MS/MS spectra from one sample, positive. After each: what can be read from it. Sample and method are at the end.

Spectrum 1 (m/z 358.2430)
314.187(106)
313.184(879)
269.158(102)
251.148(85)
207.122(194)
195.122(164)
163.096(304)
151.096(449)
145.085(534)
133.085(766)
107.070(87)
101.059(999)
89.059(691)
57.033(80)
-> Likely formula C15H32O8 ([M+NH4]+, ion C15H36NO8+). It comes off at 2.3 min.
Assigned peaks: 313.184 C13H29O8+ (C2H7N lost); 269.158 C11H25O7+ (C4H11NO lost); 195.122 C8H19O5+; 163.096 C7H15O4+; 151.096 C6H15O4+; 145.085 C7H13O3+; 107.070 C4H11O3+; 101.059 C5H9O2+; 89.059 C4H9O2+; 57.033 C3H5O+

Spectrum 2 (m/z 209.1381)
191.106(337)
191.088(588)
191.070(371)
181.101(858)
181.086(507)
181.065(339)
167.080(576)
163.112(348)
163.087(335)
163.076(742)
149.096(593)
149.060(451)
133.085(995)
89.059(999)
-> Small ions: 89.059 C4H9O2+. Commonly read as 89.059 (polyethylene glycol unit), though other structures fit. It comes off at 2.3 min.

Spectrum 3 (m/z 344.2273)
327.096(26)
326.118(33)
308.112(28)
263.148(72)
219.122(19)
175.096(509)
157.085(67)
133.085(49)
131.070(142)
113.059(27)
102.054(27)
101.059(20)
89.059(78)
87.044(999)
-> Likely heptaethylene glycol, OCCOCCOCCOCCOCCOCCOCCO (C14H30O8, [M+NH4]+). Class: Organooxygen compounds. It comes off at 2.4 min.
Structure candidates for C14H30O8 [M+NH4]+, most likely first: heptaethylene glycol, OCCOCCOCCOCCOCCOCCOCCO 0.81; other 0.19
Assigned peaks: 263.148 C12H23O6+ (C2H11NO2 lost); 175.096 C8H15O4+; 157.085 C8H13O3+; 131.070 C6H11O3+; 89.059 C4H9O2+; 87.044 C4H7O2+

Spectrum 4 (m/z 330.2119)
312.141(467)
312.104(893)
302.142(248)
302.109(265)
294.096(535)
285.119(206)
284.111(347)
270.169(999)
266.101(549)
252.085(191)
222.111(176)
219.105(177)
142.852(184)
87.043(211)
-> Tentative composition C13H32NO8+. This ion alone may not settle the call. It comes off at 2.4 min.

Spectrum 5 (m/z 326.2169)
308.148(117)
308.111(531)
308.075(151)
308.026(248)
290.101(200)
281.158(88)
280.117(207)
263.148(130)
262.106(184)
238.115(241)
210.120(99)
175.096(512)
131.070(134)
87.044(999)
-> Tentative composition C14H32NO7+. This scan alone may not settle the call. It comes off at 2.4 min.

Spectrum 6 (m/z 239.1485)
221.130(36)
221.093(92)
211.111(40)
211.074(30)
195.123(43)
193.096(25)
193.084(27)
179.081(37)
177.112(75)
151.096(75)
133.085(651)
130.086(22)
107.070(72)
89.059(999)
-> Likely pentaethylene glycol, OCCOCCOCCOCCOCCO (C10H22O6, [M+H]+). Class: Organooxygen compounds. It comes off at 2.4 min.
Structure candidates for C10H22O6 [M+H]+, most likely first: pentaethylene glycol, OCCOCCOCCOCCOCCO 0.83; other 0.17
Assigned peaks: 177.112 C8H17O4+ (C2H6O2 lost); 151.096 C6H15O4+ (C4H8O2 lost); 107.070 C4H11O3+; 89.059 C4H9O2+

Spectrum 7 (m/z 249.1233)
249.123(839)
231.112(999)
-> Likely formula C13H16N2O3 ([M+H]+, ion C13H17N2O3+). This scan alone may not settle the call. It comes off at 2.5 min.
Assigned peaks: 249.123 C13H17N2O3+ (precursor); 231.112 C13H15N2O2+ (H2O lost)

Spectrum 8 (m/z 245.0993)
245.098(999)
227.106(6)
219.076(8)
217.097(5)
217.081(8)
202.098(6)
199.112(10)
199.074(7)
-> Ion formula C9H18NaO6+; adduct and structure open. This ion alone may not settle the call. It comes off at 2.6 min.

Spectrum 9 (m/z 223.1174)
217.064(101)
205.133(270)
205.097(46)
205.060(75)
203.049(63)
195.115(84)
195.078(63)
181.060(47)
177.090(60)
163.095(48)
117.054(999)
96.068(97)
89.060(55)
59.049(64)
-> Formula candidates: C9H19O6+ 0.47. Small ions: 117.054 C5H9O3+, 89.060 C4H9O2+, 59.049 C3H7O+. It comes off at 2.6 min.

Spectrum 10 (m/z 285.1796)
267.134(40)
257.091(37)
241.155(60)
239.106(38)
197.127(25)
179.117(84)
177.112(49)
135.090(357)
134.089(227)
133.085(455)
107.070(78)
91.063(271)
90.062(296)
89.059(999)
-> Small ions: 107.070 C4H11O3+, 89.059 C4H9O2+. Commonly read as 89.059 (polyethylene glycol unit), though other structures fit. It comes off at 2.6 min.

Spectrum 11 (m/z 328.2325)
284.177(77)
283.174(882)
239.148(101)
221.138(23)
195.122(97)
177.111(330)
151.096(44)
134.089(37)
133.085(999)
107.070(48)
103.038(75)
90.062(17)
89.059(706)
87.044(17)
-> [M+NH4]+ of C14H30O7; best candidate, uncertain: CCOCCOCCOCCOCCOCCOCCO. Class: Organooxygen compounds. It comes off at 2.7 min.
Structure candidates for C14H30O7 [M+NH4]+, most likely first: CCOCCOCCOCCOCCOCCOCCO 0.62; other 0.38
Assigned peaks: 283.174 C12H27O7+ (C2H7N lost); 239.148 C10H23O6+ (C4H11NO lost); 195.122 C8H19O5+; 177.111 C8H17O4+; 151.096 C6H15O4+; 107.070 C4H11O3+; 103.038 C4H7O3+; 89.059 C4H9O2+

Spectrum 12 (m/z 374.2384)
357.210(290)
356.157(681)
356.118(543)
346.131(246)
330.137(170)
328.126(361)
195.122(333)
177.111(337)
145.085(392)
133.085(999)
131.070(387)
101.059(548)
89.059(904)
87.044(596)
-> Likely formula C15H32O9 ([M+NH4]+, ion C15H36NO9+). Class: Glycerolipids. This scan alone may not settle the call. It comes off at 2.7 min.
Structure candidates for C15H32O9 [M+NH4]+, most likely first: 1,3-bis[2-[2-(2-hydroxyethoxy)ethoxy]ethoxy]propan-2-ol, OCCOCCOCCOCC(O)COCCOCCOCCO 0.13; OCCOCCOCCOCCOCC(O)COCCOCCO (in silico) 0.08; OCCOCCOCCOCCOCCOCCOCC(O)CO 0.04; other 0.75
Assigned peaks: 357.210 C15H33O9+ (NH3 lost); 195.122 C8H19O5+; 177.111 C8H17O4+; 145.085 C7H13O3+; 131.070 C6H11O3+; 101.059 C5H9O2+; 89.059 C4H9O2+; 87.044 C4H7O2+

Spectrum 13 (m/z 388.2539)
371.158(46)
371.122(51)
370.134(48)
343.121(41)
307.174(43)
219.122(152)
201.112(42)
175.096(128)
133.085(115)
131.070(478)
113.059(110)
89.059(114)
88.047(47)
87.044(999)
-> [M+NH4]+ of C16H34O9; a weak lead is Octaethylene glycol, OCCOCCOCCOCCOCCOCCOCCOCCO or something close to it. Class: Organooxygen compounds. It comes off at 2.7 min.
Structure candidates for C16H34O9 [M+NH4]+, most likely first: Octaethylene glycol, OCCOCCOCCOCCOCCOCCOCCOCCO 0.45; other 0.55
Assigned peaks: 307.174 C14H27O7+ (C2H11NO2 lost); 201.112 C10H17O4+; 175.096 C8H15O4+; 131.070 C6H11O3+; 113.059 C6H9O2+; 89.059 C4H9O2+; 87.044 C4H7O2+

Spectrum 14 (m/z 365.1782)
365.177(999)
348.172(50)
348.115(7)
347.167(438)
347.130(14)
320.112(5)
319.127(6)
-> Formula candidates: C20H29O4S+ 0.62. Top candidate: [M+H]+ of C20H28O4S. Losses from the precursor: H2O to 347.167. It comes off at 2.8 min.

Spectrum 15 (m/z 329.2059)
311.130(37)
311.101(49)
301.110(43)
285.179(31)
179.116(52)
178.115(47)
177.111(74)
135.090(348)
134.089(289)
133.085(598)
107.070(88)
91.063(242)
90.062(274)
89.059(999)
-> Small ions: 107.070 C4H11O3+, 89.059 C4H9O2+. Commonly read as 89.059 (polyethylene glycol unit), though other structures fit. It comes off at 2.9 min.

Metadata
Source given for the study: environmental samples
Acquired on: LTQ Orbitrap Elite
Material: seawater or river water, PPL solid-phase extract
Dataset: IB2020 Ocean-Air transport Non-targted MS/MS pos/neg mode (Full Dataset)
